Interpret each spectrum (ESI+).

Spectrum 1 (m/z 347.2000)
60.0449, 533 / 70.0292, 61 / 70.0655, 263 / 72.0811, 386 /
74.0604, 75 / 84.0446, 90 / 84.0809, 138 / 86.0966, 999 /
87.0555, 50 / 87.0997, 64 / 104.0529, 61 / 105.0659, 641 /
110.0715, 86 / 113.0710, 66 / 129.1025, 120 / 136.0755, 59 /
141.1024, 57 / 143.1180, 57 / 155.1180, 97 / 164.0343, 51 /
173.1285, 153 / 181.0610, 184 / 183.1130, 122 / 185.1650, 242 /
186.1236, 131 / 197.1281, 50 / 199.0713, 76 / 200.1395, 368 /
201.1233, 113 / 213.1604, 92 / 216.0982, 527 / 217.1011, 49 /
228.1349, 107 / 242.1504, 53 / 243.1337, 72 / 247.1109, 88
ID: Fragments with one fitting formula: 113.0710 C5H9N2O+, 86.0966 C5H12N+, 84.0809 C5H10N+, 84.0446 C4H6NO+, 74.0604 C3H8NO+, 72.0811 C4H10N+, 70.0655 C4H8N+, 70.0292 C3H4NO+, 60.0449 C2H6NO+. Ranked ion formulas (unconfirmed): C16H31N2O4S+ (96% of fragment height). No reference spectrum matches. Retention 35 s.

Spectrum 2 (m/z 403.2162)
70.0655, 343 C4H8N+ / 72.0812, 749 C4H10N+ / 74.0603, 58 C3H8NO+ / 84.0444, 301 C4H6NO+ /
84.0809, 251 C5H10N+ / 86.0967, 999 C5H12N+ / 102.0549, 518 C4H8NO2+ / 110.0712, 80 C5H8N3+ /
115.0867, 601 C5H11N2O+ / 116.0706, 181 C5H10NO2+ / 120.0808, 72 C8H10N+ / 129.0657, 54 C5H9N2O2+ /
129.1024, 100 C6H13N2O+ / 132.1021, 673 C6H14NO2+ / 143.0817, 777 C6H11N2O2+ / 143.1180, 224 C7H15N2O+ /
155.0811, 224 C7H11N2O2+ / 157.1337, 272 C8H17N2O+ / 173.0925, 684 C7H13N2O3+ / 185.1286, 225 C9H17N2O2+ /
189.1243, 85 C8H17N2O3+ / 197.1279, 284 C10H17N2O2+ / 200.1034, 70 C8H14N3O3+ / 201.0871, 742 C8H13N2O4+ /
202.0901, 76 / 203.1388, 539 C9H19N2O3+ / 209.1397, 70 / 217.1182, 66 C9H17N2O4+ /
219.1349, 71 C9H19N2O4+ / 228.1349, 49 C10H18N3O3+ / 232.9275, 65 / 243.1335, 604 C11H19N2O4+ /
244.1346, 60 / 261.1450, 69 C11H21N2O5+ / 272.1242, 335 C11H18N3O5+ / 393.6595, 52
ID: C17H31N4O7+; most likely C17H30N4O7 as [M+H]+. No structure assigned. A better scan would help confirm this. Estimated probability 0.70. Retention 84 s.

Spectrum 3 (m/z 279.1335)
55.9350, 39 / 56.0500, 100 C3H6N+ / 57.0705, 88 C4H9+ / 60.0449, 73 C2H6NO+ /
70.0655, 999 C4H8N+ / 71.0689, 49 / 72.0811, 369 C4H10N+ / 74.0604, 66 C3H8NO+ /
84.0446, 151 C4H6NO+ / 84.0810, 352 C5H10N+ / 86.0966, 617 C5H12N+ / 102.0551, 40 /
104.0529, 166 / 110.0714, 120 / 120.0809, 648 C8H10N+ / 129.1023, 257 C6H13N2O+ /
130.0498, 43 C5H8NO3+ / 130.0865, 77 C6H12NO2+ / 133.0318, 98 / 136.0761, 56 C8H10NO+ /
138.0914, 42 C8H12NO+ / 143.1180, 49 C7H15N2O+ / 147.1126, 89 C6H15N2O2+ / 149.0236, 288 C8H5O3+ /
150.0584, 175 / 156.0770, 68 / 156.1023, 78 C8H14NO2+ / 157.1339, 74 /
173.1289, 42 / 175.1193, 43 / 177.1024, 50 C10H13N2O+ / 205.0980, 56 C11H13N2O2+ /
205.9778, 92 / 235.9884, 55 / 261.0878, 150 / 279.1338, 205 C14H19N2O4+ precursor
ID: [M+H]+ of C14H18N2O4; a weak lead is prolyltyrosine, O=C(O)C(Cc1ccc(O)cc1)NC(=O)C1CCCN1 or something close to it. Likely class: Carboxylic acids and derivatives. Estimated probability 0.60. Retention 32 s.
Ranked candidates for C14H18N2O4 [M+H]+: prolyltyrosine, O=C(O)C(Cc1ccc(O)cc1)NC(=O)C1CCCN1: 60%; none of these: 40%

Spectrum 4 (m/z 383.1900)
54.0821, 48 / 56.0501, 65 C3H6N+ / 70.0655, 413 C4H8N+ / 72.0811, 306 C4H10N+ /
74.0604, 104 C3H8NO+ / 84.0810, 343 C5H10N+ / 86.0966, 548 C5H12N+ / 110.0714, 155 C5H8N3+ /
120.0807, 243 C8H10N+ / 129.1022, 368 C6H13N2O+ / 136.0757, 585 C8H10NO+ / 157.0820, 61 /
161.8824, 61 / 166.0732, 79 C8H10N2O2+• / 200.1391, 73 C9H18N3O2+ / 235.1444, 101 C13H19N2O2+ /
249.1600, 96 C14H21N2O2+ / 317.0975, 66 / 339.1653, 85 / 383.1907, 999 C15H28N4NaO6+ precursor
ID: Tentative composition C15H28N4NaO6+. This ion alone may not settle the call. Estimated probability 0.67. Retention 43 s.

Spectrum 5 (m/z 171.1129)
55.0548, 65 C4H7+ / 56.9654, 60 / 57.0704, 56 C4H9+ / 60.0449, 80 C2H6NO+ /
69.0703, 131 C5H9+ / 70.0656, 52 C4H8N+ / 72.0447, 232 C3H6NO+ / 72.0811, 61 C4H10N+ /
79.0546, 63 C6H7+ / 83.0858, 104 C6H11+ / 84.0810, 313 C5H10N+ / 84.9599, 267 /
86.0966, 847 C5H12N+ / 87.1000, 64 / 88.9527, 230 / 89.0711, 291 C3H9N2O+ /
89.9401, 138 / 93.0700, 110 C7H9+ / 102.9704, 58 / 106.9631, 54 /
107.0858, 67 / 107.9505, 129 / 111.0443, 53 C6H7O2+ / 111.0805, 59 C7H11O+ /
125.0963, 57 / 125.9610, 172 / 128.9508, 203 / 129.1023, 999 C6H13N2O+ /
130.1060, 63 / 130.9664, 375 / 143.1180, 220 C7H15N2O+ / 146.9614, 162 /
148.0184, 88 / 148.9772, 899 / 153.0908, 55 / 171.1131, 79 C8H15N2O2+ precursor
ID: C8H15N2O2+; most likely C8H14N2O2 as [M+H]+. No structure assigned. Estimated probability 0.77. Retention 39 s.

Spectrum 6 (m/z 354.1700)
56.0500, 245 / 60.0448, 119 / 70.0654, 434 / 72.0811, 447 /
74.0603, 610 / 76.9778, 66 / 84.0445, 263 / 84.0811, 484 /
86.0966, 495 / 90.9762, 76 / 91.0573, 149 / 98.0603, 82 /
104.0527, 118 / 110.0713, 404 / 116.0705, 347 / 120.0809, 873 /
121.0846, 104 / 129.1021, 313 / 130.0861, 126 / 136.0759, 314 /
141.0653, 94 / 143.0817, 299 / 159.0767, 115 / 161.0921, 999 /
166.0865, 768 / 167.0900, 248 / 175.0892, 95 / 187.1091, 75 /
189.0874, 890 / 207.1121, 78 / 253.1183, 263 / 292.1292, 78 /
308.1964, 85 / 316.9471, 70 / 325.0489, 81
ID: Fragments with one fitting formula: 161.0921 C6H13N2O3+, 141.0653 C6H9N2O2+, 120.0809 C8H10N+, 116.0705 C5H10NO2+, 86.0966 C5H12N+, 84.0811 C5H10N+, 84.0445 C4H6NO+, 74.0603 C3H8NO+, 72.0811 C4H10N+, 70.0654 C4H8N+, 60.0448 C2H6NO+, 56.0500 C3H6N+. No confident formula. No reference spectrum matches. Retention 82 s.

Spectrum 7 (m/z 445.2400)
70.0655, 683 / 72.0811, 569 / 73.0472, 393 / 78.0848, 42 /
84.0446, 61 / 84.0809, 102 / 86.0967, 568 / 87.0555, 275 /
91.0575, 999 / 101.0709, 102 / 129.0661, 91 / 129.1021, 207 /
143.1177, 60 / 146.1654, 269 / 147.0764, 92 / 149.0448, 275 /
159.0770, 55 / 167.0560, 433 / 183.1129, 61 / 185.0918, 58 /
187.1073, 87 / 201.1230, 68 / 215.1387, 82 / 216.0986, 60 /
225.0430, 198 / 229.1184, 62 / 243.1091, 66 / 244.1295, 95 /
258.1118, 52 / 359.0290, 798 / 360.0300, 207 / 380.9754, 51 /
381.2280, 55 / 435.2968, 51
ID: Fragments with one fitting formula: 147.0764 C5H11N2O3+, 146.1654 C7H20N3+, 101.0709 C4H9N2O+, 87.0555 C3H7N2O+, 86.0967 C5H12N+, 84.0809 C5H10N+, 84.0446 C4H6NO+, 72.0811 C4H10N+, 70.0655 C4H8N+. No confident formula. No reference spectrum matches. Retention 43 s.

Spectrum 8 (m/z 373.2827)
56.0501, 19 / 60.0448, 69 C2H6NO+ / 70.0655, 198 C4H8N+ / 72.0812, 177 C4H10N+ /
73.0472, 35 / 74.0604, 67 C3H8NO+ / 84.0446, 66 C4H6NO+ / 84.0810, 609 C5H10N+ /
85.0841, 22 / 86.0966, 991 C5H12N+ / 87.0999, 23 / 88.0394, 19 /
91.0577, 131 / 101.1076, 37 / 102.0551, 21 / 110.0716, 82 C5H8N3+ /
129.1023, 999 C6H13N2O+ / 130.0868, 28 / 130.1057, 24 / 136.0759, 27 /
143.1183, 28 / 147.1124, 39 / 148.0606, 85 C5H10NO4+ / 157.1338, 23 /
173.1288, 30 / 185.1653, 23 / 187.1076, 20 / 197.1644, 126 C11H21N2O+ /
199.1809, 220 C11H23N2O+ / 213.1599, 21 / 227.1754, 100 C12H23N2O2+ / 242.1858, 71 C12H24N3O2+ /
245.1863, 21 / 247.1191, 25 / 261.1453, 38 / 373.2819, 203 C18H37N4O4+ precursor
ID: [M+H]+ of C18H36N4O4; a weak lead is Lys-Ile-Leu, CCC(C)C(NC(=O)C(N)CCCCN)C(=O)NC(CC(C)C)C(=O)O or something close to it. Likely class: Polypeptides. Estimated probability 0.52. Retention 86 s.

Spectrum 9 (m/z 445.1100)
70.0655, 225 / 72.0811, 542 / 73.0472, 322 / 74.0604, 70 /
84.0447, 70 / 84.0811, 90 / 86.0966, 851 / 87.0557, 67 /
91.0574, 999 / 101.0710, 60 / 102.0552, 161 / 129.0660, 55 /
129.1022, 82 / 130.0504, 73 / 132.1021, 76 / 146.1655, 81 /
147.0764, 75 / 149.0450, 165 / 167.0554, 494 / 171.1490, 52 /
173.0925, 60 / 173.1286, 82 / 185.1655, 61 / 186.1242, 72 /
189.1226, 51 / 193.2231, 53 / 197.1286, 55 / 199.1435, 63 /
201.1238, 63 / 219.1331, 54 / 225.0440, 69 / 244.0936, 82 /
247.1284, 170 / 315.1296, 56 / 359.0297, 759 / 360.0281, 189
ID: Fragments with one fitting formula: 147.0764 C5H11N2O3+, 146.1655 C7H20N3+, 130.0504 C5H8NO3+, 102.0552 C4H8NO2+, 101.0710 C4H9N2O+, 87.0557 C3H7N2O+, 86.0966 C5H12N+, 84.0811 C5H10N+, 84.0447 C4H6NO+, 74.0604 C3H8NO+, 72.0811 C4H10N+, 70.0655 C4H8N+. Ranked ion formulas (unconfirmed): C14H25N2O12S+ (91% of fragment height). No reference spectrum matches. Retention 77 s.

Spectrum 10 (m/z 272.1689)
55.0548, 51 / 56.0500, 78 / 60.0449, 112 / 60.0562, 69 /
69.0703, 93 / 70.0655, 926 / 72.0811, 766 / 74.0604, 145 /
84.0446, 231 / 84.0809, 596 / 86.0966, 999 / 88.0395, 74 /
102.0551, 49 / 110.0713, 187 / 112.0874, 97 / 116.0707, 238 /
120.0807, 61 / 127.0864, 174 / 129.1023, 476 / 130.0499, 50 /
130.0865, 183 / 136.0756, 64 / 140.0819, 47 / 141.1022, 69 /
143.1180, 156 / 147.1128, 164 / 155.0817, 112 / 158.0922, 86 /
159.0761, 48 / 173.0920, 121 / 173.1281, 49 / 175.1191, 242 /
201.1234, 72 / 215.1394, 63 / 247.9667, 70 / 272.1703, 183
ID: Fragments with one fitting formula: 147.1128 C6H15N2O2+, 116.0707 C5H10NO2+, 88.0395 C3H6NO2+, 86.0966 C5H12N+, 84.0809 C5H10N+, 84.0446 C4H6NO+, 74.0604 C3H8NO+, 72.0811 C4H10N+, 70.0655 C4H8N+, 69.0703 C5H9+, 60.0449 C2H6NO+, 56.0500 C3H6N+, 55.0548 C4H7+. Ranked ion formulas (unconfirmed): C14H26NO2S+ (62% of fragment height). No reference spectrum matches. Retention 30 s.

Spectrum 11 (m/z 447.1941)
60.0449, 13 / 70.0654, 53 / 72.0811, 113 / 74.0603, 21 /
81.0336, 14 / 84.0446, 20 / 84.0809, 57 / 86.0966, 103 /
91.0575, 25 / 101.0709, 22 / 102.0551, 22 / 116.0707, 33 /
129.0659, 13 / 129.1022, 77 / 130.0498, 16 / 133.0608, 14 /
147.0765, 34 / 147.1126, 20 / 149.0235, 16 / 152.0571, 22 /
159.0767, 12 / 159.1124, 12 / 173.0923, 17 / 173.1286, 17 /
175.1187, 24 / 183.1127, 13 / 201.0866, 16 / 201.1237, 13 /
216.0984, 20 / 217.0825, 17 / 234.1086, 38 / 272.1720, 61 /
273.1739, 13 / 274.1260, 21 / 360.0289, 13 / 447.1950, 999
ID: Fragments with one fitting formula: 147.1126 C6H15N2O2+, 147.0765 C5H11N2O3+, 130.0498 C5H8NO3+, 116.0707 C5H10NO2+, 102.0551 C4H8NO2+, 101.0709 C4H9N2O+, 86.0966 C5H12N+, 84.0809 C5H10N+, 84.0446 C4H6NO+, 74.0603 C3H8NO+, 72.0811 C4H10N+, 70.0654 C4H8N+, 60.0449 C2H6NO+. Ranked ion formulas (unconfirmed): C23H31N2O5S+ (96% of fragment height). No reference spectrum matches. Retention 29 s.

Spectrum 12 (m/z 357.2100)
56.0501, 22 / 70.0655, 999 C4H8N+ / 72.0810, 177 C4H10N+ / 74.0603, 47 C3H8NO+ /
84.0444, 55 C4H6NO+ / 84.0810, 197 C5H10N+ / 86.0965, 177 C5H12N+ / 101.0710, 37 /
110.0714, 88 C5H8N3+ / 115.0867, 42 C5H11N2O+ / 116.0707, 41 C5H10NO2+ / 118.0863, 60 C5H12NO2+ /
120.0807, 22 / 129.1022, 259 C6H13N2O+ / 130.0500, 50 C5H8NO3+ / 130.0869, 34 /
136.0756, 46 C8H10NO+ / 141.1022, 454 C7H13N2O+ / 143.0816, 95 C6H11N2O2+ / 143.1179, 53 C7H15N2O+ /
147.0767, 78 C5H11N2O3+ / 147.1133, 21 / 156.0767, 21 / 161.0959, 19 /
169.0972, 523 C8H13N2O2+ / 170.1010, 58 / 173.1290, 19 / 183.1494, 78 C10H19N2O+ /
187.1072, 94 C8H15N2O3+ / 189.1229, 68 C8H17N2O3+ / 211.1441, 20 / 215.1392, 63 C10H19N2O3+ /
240.1344, 186 C11H18N3O3+ / 244.1293, 165 C10H18N3O4+ / 260.1601, 19 / 357.2149, 179 C16H29N4O5+ precursor
ID: C16H29N4O5+; most likely C16H28N4O5 as [M+H]+. No structure assigned. Estimated probability 0.74. Retention 35 s.

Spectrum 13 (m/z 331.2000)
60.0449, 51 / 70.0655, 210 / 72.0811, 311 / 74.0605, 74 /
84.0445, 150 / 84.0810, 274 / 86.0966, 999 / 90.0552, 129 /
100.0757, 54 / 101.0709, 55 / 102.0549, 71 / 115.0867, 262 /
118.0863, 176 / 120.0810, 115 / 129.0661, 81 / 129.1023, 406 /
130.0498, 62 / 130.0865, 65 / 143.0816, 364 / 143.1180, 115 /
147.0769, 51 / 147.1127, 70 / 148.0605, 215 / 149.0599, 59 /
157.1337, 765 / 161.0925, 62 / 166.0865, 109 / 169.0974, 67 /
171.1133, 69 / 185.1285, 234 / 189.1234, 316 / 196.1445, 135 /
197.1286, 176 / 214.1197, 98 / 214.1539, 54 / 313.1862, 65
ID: Ranked ion formulas (unconfirmed): C19H27N2O3+ (88% of fragment height). The first would be C19H26N2O3 as [M+H]+. Assuming C19H27N2O3+: fragments: 197.1286 C10H17N2O2+, 189.1234 C8H17N2O3+, 185.1285 C9H17N2O2+, 171.1133 C8H15N2O2+, 169.0974 C8H13N2O2+, 166.0865 C9H12NO2+, 161.0925 C6H13N2O3+, 157.1337 C8H17N2O+, 149.0599 C9H9O2+, 147.1127 C6H15N2O2+, 147.0769 C5H11N2O3+, 143.1180 C7H15N2O+, 143.0816 C6H11N2O2+, 130.0865 C6H12NO2+, 130.0498 C5H8NO3+, 129.1023 C6H13N2O+, 129.0661 C5H9N2O2+, 120.0810 C8H10N+, 118.0863 C5H12NO2+, 115.0867 C5H11N2O+, 102.0549 C4H8NO2+, 101.0709 C4H9N2O+, 100.0757 C5H10NO+, 90.0552 C3H8NO2+, 86.0966 C5H12N+, 84.0810 C5H10N+, 84.0445 C4H6NO+, 74.0605 C3H8NO+, 72.0811 C4H10N+, 70.0655 C4H8N+, 60.0449 C2H6NO+. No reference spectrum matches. Retention 31 s.

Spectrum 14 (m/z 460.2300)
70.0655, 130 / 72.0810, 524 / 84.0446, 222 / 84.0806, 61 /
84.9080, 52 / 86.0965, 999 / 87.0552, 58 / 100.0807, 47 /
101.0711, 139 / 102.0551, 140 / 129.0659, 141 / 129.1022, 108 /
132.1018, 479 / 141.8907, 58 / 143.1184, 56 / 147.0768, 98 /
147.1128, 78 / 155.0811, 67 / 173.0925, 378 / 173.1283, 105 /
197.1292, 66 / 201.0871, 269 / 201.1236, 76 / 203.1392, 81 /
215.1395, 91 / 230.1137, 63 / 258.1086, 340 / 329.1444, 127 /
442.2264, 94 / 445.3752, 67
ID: Fragments with one fitting formula: 147.1128 C6H15N2O2+, 143.1184 C7H15N2O+, 102.0551 C4H8NO2+, 101.0711 C4H9N2O+, 87.0552 C3H7N2O+, 86.0965 C5H12N+, 84.0806 C5H10N+, 84.0446 C4H6NO+, 72.0810 C4H10N+, 70.0655 C4H8N+. No confident formula. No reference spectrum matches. Retention 80 s.

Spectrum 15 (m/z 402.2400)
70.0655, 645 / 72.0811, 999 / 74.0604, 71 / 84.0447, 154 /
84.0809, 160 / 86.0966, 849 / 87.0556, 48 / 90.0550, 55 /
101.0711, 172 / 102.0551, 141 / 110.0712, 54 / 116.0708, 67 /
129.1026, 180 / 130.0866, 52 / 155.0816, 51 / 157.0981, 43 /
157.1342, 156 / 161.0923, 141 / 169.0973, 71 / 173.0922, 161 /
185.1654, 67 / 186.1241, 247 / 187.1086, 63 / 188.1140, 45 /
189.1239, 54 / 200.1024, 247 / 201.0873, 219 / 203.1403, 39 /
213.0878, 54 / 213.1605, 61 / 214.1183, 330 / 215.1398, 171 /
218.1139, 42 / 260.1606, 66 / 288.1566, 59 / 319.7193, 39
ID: Fragments with one fitting formula: 157.1342 C8H17N2O+, 116.0708 C5H10NO2+, 102.0551 C4H8NO2+, 101.0711 C4H9N2O+, 90.0550 C3H8NO2+, 86.0966 C5H12N+, 84.0809 C5H10N+, 84.0447 C4H6NO+, 74.0604 C3H8NO+, 72.0811 C4H10N+, 70.0655 C4H8N+. No confident formula. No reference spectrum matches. Retention 44 s.

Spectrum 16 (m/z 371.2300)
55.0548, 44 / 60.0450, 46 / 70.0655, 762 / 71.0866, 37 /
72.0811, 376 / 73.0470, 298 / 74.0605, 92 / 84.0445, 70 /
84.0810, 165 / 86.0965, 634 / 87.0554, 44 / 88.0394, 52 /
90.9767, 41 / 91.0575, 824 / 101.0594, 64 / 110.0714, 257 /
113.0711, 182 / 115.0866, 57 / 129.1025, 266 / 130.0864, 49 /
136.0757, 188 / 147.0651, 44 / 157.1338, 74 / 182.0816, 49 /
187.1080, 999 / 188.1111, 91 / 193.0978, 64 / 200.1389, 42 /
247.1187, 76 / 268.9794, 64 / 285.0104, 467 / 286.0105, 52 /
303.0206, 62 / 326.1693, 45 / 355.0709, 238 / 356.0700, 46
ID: Fragments with one fitting formula: 115.0866 C5H11N2O+, 113.0711 C5H9N2O+, 88.0394 C3H6NO2+, 86.0965 C5H12N+, 84.0810 C5H10N+, 84.0445 C4H6NO+, 74.0605 C3H8NO+, 72.0811 C4H10N+, 70.0655 C4H8N+. No confident formula. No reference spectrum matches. Retention 85 s.

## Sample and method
Source: Rattus norvegicus
Acquired on: Q Exactive
This injection: material: feces
Data set: ONR RatStudy
Repository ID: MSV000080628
